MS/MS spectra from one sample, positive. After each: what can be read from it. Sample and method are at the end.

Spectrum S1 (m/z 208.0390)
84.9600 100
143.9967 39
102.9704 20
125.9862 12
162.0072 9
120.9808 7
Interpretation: Reads as calcium adduct ion (CaC7H10N3O2+). RT 19.8 min.

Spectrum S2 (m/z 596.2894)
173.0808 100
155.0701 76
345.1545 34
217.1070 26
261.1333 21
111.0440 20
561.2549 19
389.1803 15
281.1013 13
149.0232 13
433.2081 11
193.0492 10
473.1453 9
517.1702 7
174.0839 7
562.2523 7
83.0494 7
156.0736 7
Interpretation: Likely formula C26H42O14 ([M+NH4]+, ion C26H46NO14+). Class: Carboxylic acids and derivatives. RT 19.6 min.
Ranked candidates for C26H42O14 [M+NH4]+: O=C(O)CCCCC(=O)OCCOCCOC(=O)CCCCC(=O)OCCOCCOC(=O)CCCCC(=O)O (in silico), p=19%; not listed, p=81%
Fragment ions: m/z 83.0494 C5H7O+; m/z 111.0440 C6H7O2+; m/z 149.0232 C8H5O3+; m/z 155.0701 C8H11O3+; m/z 173.0808 C8H13O4+; m/z 193.0492 C10H9O4+; m/z 217.1070 C10H17O5+; m/z 261.1333 C12H21O6+; m/z 281.1013 C14H17O6+; m/z 345.1545 C16H25O8+; m/z 389.1803 C18H29O9+; m/z 433.2081 C20H33O10+ (loss of C6H13NO4); m/z 561.2549 C26H41O13+ (loss of H2O + NH3); m/z 562.2523 C25H40NO13+ (loss of CH6O)

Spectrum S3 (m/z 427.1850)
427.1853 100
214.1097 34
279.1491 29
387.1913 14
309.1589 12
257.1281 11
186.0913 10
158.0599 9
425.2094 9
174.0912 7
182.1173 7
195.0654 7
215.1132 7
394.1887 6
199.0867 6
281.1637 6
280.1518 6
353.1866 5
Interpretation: Reads as calcium adduct ion (CaC17H31N4O6+). RT 20.0 min.

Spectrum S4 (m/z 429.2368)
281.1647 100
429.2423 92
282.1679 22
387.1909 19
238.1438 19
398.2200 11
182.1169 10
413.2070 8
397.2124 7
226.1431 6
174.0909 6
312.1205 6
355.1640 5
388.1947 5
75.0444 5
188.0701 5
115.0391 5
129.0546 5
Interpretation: Neutral losses: C3H6 to 387.1909. Small ions: 75.0444 C3H7O2+. RT 19.7 min.

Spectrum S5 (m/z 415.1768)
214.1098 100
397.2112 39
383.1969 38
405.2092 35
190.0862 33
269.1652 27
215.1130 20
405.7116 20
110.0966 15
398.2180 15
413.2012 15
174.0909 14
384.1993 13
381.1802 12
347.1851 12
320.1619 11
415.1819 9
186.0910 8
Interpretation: Small ions: 110.0966 C7H12N+. RT 20.0 min.

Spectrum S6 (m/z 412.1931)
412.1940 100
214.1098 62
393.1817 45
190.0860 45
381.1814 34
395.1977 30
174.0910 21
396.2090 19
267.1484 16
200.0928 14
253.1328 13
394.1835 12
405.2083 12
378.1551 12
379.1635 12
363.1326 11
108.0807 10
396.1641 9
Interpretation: Best ion formula, uncertain: C23H27N2O5+. The selected precursor is its M+1 isotope peak. RT 19.8 min.

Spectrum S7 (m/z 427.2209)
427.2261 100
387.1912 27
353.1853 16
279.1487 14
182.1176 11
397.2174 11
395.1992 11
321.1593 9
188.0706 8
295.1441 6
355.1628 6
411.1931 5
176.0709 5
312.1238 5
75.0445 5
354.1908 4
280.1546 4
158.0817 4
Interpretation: Small ions: 158.0817 C7H12NO3+, 75.0445 C3H7O2+. RT 19.6 min.

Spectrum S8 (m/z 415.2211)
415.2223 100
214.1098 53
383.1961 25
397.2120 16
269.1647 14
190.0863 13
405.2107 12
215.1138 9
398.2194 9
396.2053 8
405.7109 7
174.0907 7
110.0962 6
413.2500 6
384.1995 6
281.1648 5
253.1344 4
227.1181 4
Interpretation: [M+H]+ of C23H30N2O5; a weak lead is 7-Hydroxymitragynine, CCC1CN2CCC3(O)C(=Nc4cccc(OC)c43)C2CC1C(=COC)C(=O)OC or something close to it. Class: Corynanthean-type alkaloids. RT 20.0 min.
Fragment ions: m/z 110.0962 C7H12N+; m/z 174.0907 C11H12NO+; m/z 190.0863 C11H12NO2+; m/z 214.1098 C13H14N2O+•; m/z 227.1181 C14H15N2O+ (loss of C9H16O4); m/z 253.1344 C16H17N2O+ (loss of C7H14O4); m/z 269.1647 C17H21N2O+ (loss of C6H10O4); m/z 281.1648 C18H21N2O+ (loss of C5H10O4); m/z 383.1961 C22H27N2O4+ (loss of CH4O); m/z 396.2053 C23H28N2O4+•; m/z 397.2120 C23H29N2O4+ (loss of H2O); m/z 398.2194 C23H30N2O4+•; m/z 415.2223 C23H31N2O5+ precursor

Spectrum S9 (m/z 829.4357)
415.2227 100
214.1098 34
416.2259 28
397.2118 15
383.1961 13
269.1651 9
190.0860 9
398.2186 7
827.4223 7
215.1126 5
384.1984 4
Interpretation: Best ion formula, uncertain: C46H61N4O10+. Another ion of the same compound would help confirm this. RT 19.9 min.
Fragment ions: m/z 190.0860 C11H12NO2+; m/z 214.1098 C13H14N2O+•; m/z 269.1651 C17H21N2O+; m/z 383.1961 C22H27N2O4+; m/z 397.2118 C23H29N2O4+; m/z 398.2186 C20H32NO7+; m/z 415.2227 C23H31N2O5+

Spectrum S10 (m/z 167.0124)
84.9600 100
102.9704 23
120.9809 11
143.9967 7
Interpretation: Likely inorganic or metal-containing ion. RT 19.6 min.

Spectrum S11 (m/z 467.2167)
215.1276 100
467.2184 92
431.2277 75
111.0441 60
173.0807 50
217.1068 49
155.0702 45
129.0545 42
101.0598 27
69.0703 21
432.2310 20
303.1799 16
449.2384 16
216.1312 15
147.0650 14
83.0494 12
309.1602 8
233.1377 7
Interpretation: Small ions: 83.0494 C5H7O+, 69.0703 C5H9+. RT 19.8 min.

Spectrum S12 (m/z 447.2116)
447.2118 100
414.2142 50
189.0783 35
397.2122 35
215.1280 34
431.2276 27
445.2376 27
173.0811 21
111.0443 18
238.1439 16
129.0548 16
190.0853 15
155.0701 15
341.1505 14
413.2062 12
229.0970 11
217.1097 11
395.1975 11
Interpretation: Best ion formula, uncertain: C23H31N2O7+. Another ion of the same compound would help confirm this. RT 19.9 min.
Fragment ions: m/z 111.0443 C6H7O2+; m/z 129.0548 C6H9O3+; m/z 155.0701 C8H11O3+; m/z 173.0811 C8H13O4+; m/z 189.0783 C11H11NO2+•; m/z 190.0853 C11H12NO2+; m/z 215.1280 C11H19O4+; m/z 217.1097 C13H15NO2+•; m/z 229.0970 C13H13N2O2+; m/z 238.1439 C13H20NO3+; m/z 341.1505 C19H21N2O4+ (loss of C4H10O3); m/z 447.2118 C23H31N2O7+ precursor

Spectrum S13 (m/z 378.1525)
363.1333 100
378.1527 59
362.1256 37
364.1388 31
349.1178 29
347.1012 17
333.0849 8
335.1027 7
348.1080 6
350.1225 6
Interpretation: Candidate ion formulas, none certain: C19H24NO7+ (score 0.21, explains 75%). RT 20.0 min.

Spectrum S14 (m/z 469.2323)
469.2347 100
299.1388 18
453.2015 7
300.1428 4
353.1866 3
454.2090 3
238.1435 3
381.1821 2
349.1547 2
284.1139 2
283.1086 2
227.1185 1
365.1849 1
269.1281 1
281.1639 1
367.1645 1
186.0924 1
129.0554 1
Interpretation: Best ion formula, uncertain: C26H33N2O6+. RT 20.0 min.
Fragment ions: m/z 129.0554 C6H9O3+; m/z 186.0924 C12H12NO+; m/z 227.1185 C14H15N2O+; m/z 238.1435 C13H20NO3+; m/z 269.1281 C16H17N2O2+; m/z 281.1639 C18H21N2O+ (loss of C8H12O5); m/z 283.1086 C16H15N2O3+ (loss of C10H18O3); m/z 284.1139 C13H18NO6+ (loss of C13H15N); m/z 299.1388 C17H19N2O3+ (loss of C9H14O3); m/z 349.1547 C21H21N2O3+ (loss of C5H12O3); m/z 353.1866 C21H25N2O3+ (loss of C5H8O3); m/z 365.1849 C22H25N2O3+ (loss of C4H8O3); m/z 367.1645 C21H23N2O4+ (loss of C5H10O2); m/z 381.1821 C22H25N2O4+ (loss of C4H8O2); m/z 453.2015 C25H29N2O6+ (loss of CH4); m/z 454.2090 C25H30N2O6+•; m/z 469.2347 C26H33N2O6+ precursor

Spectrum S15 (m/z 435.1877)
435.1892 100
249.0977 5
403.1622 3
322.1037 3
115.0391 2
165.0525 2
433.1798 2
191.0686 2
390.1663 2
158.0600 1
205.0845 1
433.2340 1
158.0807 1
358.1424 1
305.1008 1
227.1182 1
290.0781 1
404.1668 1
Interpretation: Likely formula C23H28N2O5 ([M+Na]+, ion C23H28N2NaO5+). Another ion of the same compound would help confirm this. RT 19.8 min.
Fragment ions: m/z 115.0391 C5H7O3+; m/z 158.0600 C10H8NO+; m/z 158.0807 C7H12NO3+; m/z 165.0525 C7H10NaO3+; m/z 191.0686 C9H12NaO3+; m/z 205.0845 C10H14NaO3+; m/z 227.1182 C14H15N2O+; m/z 249.0977 C11H16NNaO4+•; m/z 290.0781 C16H13NNaO3+ (loss of C7H15NO2); m/z 305.1008 C17H16NNaO3+•; m/z 322.1037 C17H17NNaO4+ (loss of C6H11NO); m/z 390.1663 C22H25NNaO4+ (loss of CH3NO); m/z 403.1622 C22H24N2NaO4+ (loss of CH4O); m/z 435.1892 C23H28N2NaO5+ precursor

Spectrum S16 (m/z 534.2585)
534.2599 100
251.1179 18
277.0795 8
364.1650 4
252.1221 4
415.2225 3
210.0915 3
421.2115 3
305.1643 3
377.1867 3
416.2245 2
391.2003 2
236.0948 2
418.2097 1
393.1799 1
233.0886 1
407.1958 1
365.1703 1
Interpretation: Best ion formula, uncertain: C30H36N3O6+. RT 19.9 min.
Fragment ions: m/z 210.0915 C14H12NO+; m/z 251.1179 C16H15N2O+; m/z 305.1643 C20H21N2O+; m/z 364.1650 C21H22N3O3+ (loss of C9H14O3); m/z 377.1867 C23H25N2O3+ (loss of C7H11NO3); m/z 391.2003 C24H27N2O3+ (loss of C6H9NO3); m/z 393.1799 C23H25N2O4+ (loss of C7H11NO2); m/z 407.1958 C24H27N2O4+ (loss of C6H9NO2); m/z 415.2225 C23H31N2O5+ (loss of C7H5NO); m/z 416.2245 C27H30NO3+ (loss of C3H6N2O3); m/z 421.2115 C25H29N2O4+ (loss of C5H7NO2); m/z 534.2599 C30H36N3O6+ precursor

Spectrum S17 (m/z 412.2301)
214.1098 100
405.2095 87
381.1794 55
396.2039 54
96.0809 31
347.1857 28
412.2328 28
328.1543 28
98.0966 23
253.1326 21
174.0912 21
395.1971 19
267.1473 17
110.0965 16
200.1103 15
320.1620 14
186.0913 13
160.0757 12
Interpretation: Small ions: 110.0965 C7H12N+, 98.0966 C6H12N+, 96.0809 C6H10N+. RT 19.9 min.

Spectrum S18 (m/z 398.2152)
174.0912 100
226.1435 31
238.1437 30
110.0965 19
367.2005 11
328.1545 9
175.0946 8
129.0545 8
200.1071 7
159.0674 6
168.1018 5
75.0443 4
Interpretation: Likely formula C23H28N2O4 ([M+H]+, ion C23H29N2O4+). The selected precursor is its M+1 isotope peak. RT 19.7 min.

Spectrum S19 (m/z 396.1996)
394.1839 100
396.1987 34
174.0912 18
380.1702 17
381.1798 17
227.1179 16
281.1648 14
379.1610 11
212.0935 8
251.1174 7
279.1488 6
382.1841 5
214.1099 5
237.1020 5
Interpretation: Likely metal adduct ion. RT 19.7 min.

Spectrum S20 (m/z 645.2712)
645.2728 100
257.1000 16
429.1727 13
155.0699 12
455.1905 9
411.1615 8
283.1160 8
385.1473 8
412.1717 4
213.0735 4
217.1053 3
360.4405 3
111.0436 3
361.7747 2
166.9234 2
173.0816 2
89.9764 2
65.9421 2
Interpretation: Candidate ion formulas, none certain: C34H45O10S+ (score 0.24, explains 85%); C28H46NaO15+ (score 0.18, explains 81%). RT 20.0 min.

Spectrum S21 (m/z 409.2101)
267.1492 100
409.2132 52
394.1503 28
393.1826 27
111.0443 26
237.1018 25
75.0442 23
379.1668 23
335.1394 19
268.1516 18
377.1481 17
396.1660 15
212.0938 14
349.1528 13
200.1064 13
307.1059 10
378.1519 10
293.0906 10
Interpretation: Small ions: 111.0443 C6H7O2+, 75.0442 C3H7O2+. RT 19.7 min.

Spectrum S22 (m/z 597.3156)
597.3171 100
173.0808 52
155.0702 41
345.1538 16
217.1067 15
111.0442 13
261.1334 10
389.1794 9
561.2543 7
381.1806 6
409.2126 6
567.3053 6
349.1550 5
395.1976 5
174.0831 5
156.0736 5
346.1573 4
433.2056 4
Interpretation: Neutral losses: CH2O to 567.3053. RT 19.6 min.

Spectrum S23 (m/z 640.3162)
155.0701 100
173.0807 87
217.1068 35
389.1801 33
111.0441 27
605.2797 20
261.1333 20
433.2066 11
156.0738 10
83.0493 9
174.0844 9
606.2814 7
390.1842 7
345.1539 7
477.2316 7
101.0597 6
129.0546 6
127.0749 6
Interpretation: Likely formula C28H46O15 ([M+NH4]+, ion C28H50NO15+). RT 19.9 min.
Fragment ions: m/z 83.0493 C5H7O+; m/z 101.0597 C5H9O2+; m/z 111.0441 C6H7O2+; m/z 127.0749 C7H11O2+; m/z 129.0546 C6H9O3+; m/z 155.0701 C8H11O3+; m/z 173.0807 C8H13O4+; m/z 217.1068 C10H17O5+; m/z 261.1333 C12H21O6+; m/z 345.1539 C16H25O8+; m/z 389.1801 C18H29O9+; m/z 433.2066 C20H33O10+; m/z 477.2316 C22H37O11+ (loss of C6H13NO4); m/z 605.2797 C28H45O14+ (loss of H2O + NH3)

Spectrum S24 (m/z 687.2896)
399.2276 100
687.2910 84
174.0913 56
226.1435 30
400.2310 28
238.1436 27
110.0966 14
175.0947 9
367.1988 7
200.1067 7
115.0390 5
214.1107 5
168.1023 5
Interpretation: Small ions: 115.0390 C5H7O3+, 110.0966 C7H12N+. RT 19.7 min.

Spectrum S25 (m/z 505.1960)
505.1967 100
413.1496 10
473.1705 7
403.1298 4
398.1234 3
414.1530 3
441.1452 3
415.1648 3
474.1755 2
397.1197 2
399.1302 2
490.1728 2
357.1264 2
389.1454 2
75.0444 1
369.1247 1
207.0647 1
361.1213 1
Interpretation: Best ion formula, uncertain: C28H29N2O7+. RT 19.8 min.
Ranked candidates for C28H28N2O7 [M+H]+: COC(=O)c1c(C(=O)OC)c(-c2cc(OC)c(OC)c(OC)c2)n2c1Cc1c(n(C)c3ccccc13)C2, p=20%; not listed, p=80%
Fragment ions: m/z 75.0444 C3H7O2+; m/z 207.0647 C11H11O4+; m/z 357.1264 C27H17O+ (loss of CH12N2O6); m/z 361.1213 C26H17O2+ (loss of C2H12N2O5); m/z 369.1247 C23H17N2O3+ (loss of C5H12O4); m/z 389.1454 C20H23NO7+•; m/z 398.1234 C21H20NO7+ (loss of C7H9N); m/z 399.1302 C21H21NO7+•; m/z 403.1298 C23H19N2O5+ (loss of C5H10O2); m/z 413.1496 C25H21N2O4+ (loss of C3H8O3); m/z 415.1648 C25H23N2O4+ (loss of C3H6O3); m/z 441.1452 C26H21N2O5+ (loss of C2H8O2); m/z 473.1705 C27H25N2O6+ (loss of CH4O); m/z 490.1728 C27H26N2O7+•; m/z 505.1967 C28H29N2O7+ precursor

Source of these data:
Sample origin: Mitragyna speciosa
Acquired on: Q Exactive Plus
Run details: method: positive mode, Q Exactive Plus; strain: red vein; material: leaf
Data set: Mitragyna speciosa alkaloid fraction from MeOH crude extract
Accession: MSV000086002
